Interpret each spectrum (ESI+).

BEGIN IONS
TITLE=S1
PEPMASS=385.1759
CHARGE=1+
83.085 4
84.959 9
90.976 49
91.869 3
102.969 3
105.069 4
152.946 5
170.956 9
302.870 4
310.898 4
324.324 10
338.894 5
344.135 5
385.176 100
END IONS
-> By mass alone: 105.069 C8H9+, 83.085 C6H11+. Retention 785 s.

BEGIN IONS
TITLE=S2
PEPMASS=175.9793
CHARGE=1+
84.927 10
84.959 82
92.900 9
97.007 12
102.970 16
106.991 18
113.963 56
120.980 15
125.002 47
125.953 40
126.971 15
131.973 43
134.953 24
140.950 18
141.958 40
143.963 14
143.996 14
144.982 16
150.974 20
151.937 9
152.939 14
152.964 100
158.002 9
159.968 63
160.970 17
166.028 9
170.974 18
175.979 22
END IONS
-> Likely inorganic or metal-containing ion. Retention 788 s.

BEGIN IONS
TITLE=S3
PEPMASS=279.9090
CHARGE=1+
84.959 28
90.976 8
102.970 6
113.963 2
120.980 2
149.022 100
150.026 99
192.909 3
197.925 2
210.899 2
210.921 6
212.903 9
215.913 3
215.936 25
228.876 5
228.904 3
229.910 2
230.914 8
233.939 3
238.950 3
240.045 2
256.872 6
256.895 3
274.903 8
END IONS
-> Likely inorganic or metal-containing ion. Retention 788 s.

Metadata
Source given for the study: environmental samples
Acquired on: Q Exactive
Preparation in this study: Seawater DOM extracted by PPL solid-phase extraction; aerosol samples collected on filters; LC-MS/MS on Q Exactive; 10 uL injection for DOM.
Setting: BEAST 2018 mesocosm experiment
Time: time point B
Bloom: 2
Material: sea spray aerosol
Title: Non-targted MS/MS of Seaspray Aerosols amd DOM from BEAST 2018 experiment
